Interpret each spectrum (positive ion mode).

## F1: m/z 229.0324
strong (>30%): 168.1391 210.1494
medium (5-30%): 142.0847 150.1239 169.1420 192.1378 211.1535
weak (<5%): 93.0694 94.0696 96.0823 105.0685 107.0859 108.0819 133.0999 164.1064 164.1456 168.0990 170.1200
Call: The ion is C7H10NaO7+. This ion alone may not settle the call. Much of the strong signal is not assigned to this ion. Retention time: 0.4 min.

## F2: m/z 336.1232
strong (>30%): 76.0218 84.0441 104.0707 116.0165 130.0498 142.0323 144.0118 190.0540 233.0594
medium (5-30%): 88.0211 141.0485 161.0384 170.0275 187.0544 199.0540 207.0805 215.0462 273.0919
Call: [M+H]+ of C12H21N3O6S; probably Glutathione ethyl ester, CCOC(=O)CNC(=O)C(CS)NC(=O)CCC(N)C(=O)O or a near isomer. Likely class: Carboxylic acids and derivatives. Estimated probability 0.78. Retention time: 0.6 min.
Fragment ions: 76.0218 = C2H6NS+; 84.0441 = C4H6NO+; 88.0211 = C3H6NS+; 104.0707 = C4H10NO2+; 116.0165 = C4H6NOS+; 130.0498 = C5H8NO3+; 141.0485 = C6H9N2S+; 142.0323 = C6H8NOS+; 144.0118 = C5H6NO2S+; 161.0384 = C5H9N2O2S+; 170.0275 = C7H8NO2S+; 187.0544 = C7H11N2O2S+; 190.0540 = C7H12NO3S+; 199.0540 = C8H11N2O2S+; 207.0805 = C7H15N2O3S+; 233.0594 = C8H13N2O4S+; 273.0919 = C11H17N2O4S+
Possible structures for C12H21N3O6S [M+H]+ (probability): Glutathione ethyl ester, CCOC(=O)CNC(=O)C(CS)NC(=O)CCC(N)C(=O)O: 0.78; not listed: 0.22

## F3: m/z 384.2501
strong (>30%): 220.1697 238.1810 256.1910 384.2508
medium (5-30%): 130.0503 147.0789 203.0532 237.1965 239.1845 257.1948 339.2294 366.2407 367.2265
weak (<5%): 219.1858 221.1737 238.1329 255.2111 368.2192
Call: Candidate ion formulas, none certain: C19H34N3O5+ (score 0.90, explains 76%). Top candidate: [M+H]+ of C19H33N3O5. If C19H34N3O5+: main product ions: 366.2407 C19H32N3O4+, 339.2294 C18H31N2O4+, 256.1910 C14H26NO3+, 238.1810 C14H24NO2+, 237.1965 C14H25N2O+, 220.1697 C14H22NO+, 219.1858 C14H23N2+, 130.0503 C5H8NO3+. Losses from the precursor: CH3NO to 339.2294. Retention time: 0.9 min.

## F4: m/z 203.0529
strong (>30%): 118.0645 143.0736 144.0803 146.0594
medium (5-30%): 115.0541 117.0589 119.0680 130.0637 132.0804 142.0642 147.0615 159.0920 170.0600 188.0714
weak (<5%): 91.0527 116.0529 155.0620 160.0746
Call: By mass alone: 132.0804 C9H10N+, 115.0541 C9H7+. Retention time: 0.9 min.

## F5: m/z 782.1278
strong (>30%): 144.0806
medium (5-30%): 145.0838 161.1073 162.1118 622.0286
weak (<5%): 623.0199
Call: By mass alone: 161.1073 C10H13N2+, 144.0806 C10H10N+. Retention time: 1.3 min.

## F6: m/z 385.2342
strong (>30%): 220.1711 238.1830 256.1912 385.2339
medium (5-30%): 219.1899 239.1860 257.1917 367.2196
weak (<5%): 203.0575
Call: Tentative composition C19H33N2O6+. Retention time: 1.6 min.

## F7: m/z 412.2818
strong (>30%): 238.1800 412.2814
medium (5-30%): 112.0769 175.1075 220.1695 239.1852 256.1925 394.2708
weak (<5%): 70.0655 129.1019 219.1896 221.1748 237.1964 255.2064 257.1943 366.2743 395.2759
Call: Tentative composition C21H38N3O5+. Estimated probability 0.51. Retention time: 2.6 min.
Fragment ions: 70.0655 = C4H8N+; 129.1019 = C6H13N2O+; 175.1075 = C7H15N2O3+; 220.1695 = C14H22NO+; 237.1964 = C14H25N2O+; 238.1800 = C14H24NO2+; 255.2064 = C14H27N2O2+; 394.2708 = C21H36N3O4+; 412.2814 = C21H38N3O5+ precursor

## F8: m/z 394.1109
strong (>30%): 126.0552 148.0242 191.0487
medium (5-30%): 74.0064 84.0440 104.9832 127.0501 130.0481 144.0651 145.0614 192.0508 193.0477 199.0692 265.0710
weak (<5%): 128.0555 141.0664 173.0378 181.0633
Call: Tentative composition C14H24N3O6S2+. Estimated probability 0.67. Retention time: 2.9 min.
Fragment ions: 74.0064 = C2H4NS+; 84.0440 = C4H6NO+; 104.9832 = C3H5S2+; 126.0552 = C6H8NO2+; 127.0501 = C5H7N2O2+; 144.0651 = C6H10NO3+; 145.0614 = C5H9N2O3+
Possible structures for C14H23N3O6S2 [M+H]+ (probability): C=CCSSCC(NC(=O)CCC(N)C(=O)O)C(=O)NC(C)C(=O)O (in silico): 0.13; not listed: 0.87

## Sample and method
Source given for the study: food metagenome
MS platform: maXis
Material: papaya salad
Treatment: raw
Method: dilution 1x
Extract: ethanol
Data set: GFOP - Food - Plate16 fruit/veg
Repository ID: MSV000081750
